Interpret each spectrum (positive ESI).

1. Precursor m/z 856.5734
95.084[2%]
184.075[5%]
208.000[4%]
283.018[19%] = C7H9NO11+•
363.967[2%]
577.522[5%]
599.495[2%]
791.491[3%]
856.575[100%] = precursor
Call: Likely the lipid Hex2Cer 32:1;O2 (C44H83NO13, [M+Na]+). This ion alone may not settle the call. Retention 9.6 min.

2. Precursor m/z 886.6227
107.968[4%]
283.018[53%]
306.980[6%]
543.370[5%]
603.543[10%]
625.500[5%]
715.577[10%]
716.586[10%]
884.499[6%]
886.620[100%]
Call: The ion is C46H89NNaO13+. This ion alone may not settle the call. Retention 10.3 min.

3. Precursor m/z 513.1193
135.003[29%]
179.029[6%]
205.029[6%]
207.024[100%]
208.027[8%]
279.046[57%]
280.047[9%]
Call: No confident match or formula. Retention 3.2 min.

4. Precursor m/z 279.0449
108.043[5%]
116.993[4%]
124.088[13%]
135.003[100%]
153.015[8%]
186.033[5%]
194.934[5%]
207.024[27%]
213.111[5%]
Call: Formula candidates: C10H16O5PS+ (score 0.09, explains 47%). Retention 3.2 min.

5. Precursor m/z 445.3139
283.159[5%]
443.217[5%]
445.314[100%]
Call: Tentative composition C22H46NaO7+. This ion alone may not settle the call. Retention 7.2 min.

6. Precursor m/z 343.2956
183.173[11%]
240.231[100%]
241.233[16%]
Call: The ion is C19H39N2O3+. Retention 5.8 min.

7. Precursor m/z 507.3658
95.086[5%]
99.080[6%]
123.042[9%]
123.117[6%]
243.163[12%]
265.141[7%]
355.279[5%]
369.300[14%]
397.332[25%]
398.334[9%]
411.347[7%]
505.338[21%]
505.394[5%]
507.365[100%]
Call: Fragments with one fitting formula: 123.117 C9H15+, 99.080 C6H11O+, 95.086 C7H11+. Retention 10.7 min.

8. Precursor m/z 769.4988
123.042[4%] = C5H8NaO2+
184.074[26%]
195.003[100%] = C3H9NaO6P+
329.156[7%] = C14H26NaO7+
465.316[5%]
575.497[19%]
597.491[6%]
598.490[5%]
605.552[4%] = C39H73O4+
629.551[7%]
631.563[10%]
769.499[19%] = precursor
Call: Ion C40H75NaO10P+, likely [M+Na]+ of C40H75O10P; structure open. Likely class: Glycerophospholipids. Retention 10.1 min.

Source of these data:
Source given for the study: food metagenome
Acquired on: maXis
Sample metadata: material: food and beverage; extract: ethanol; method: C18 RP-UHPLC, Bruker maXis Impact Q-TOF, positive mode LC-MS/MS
Project: Global Foodomics dataset 3500
MassIVE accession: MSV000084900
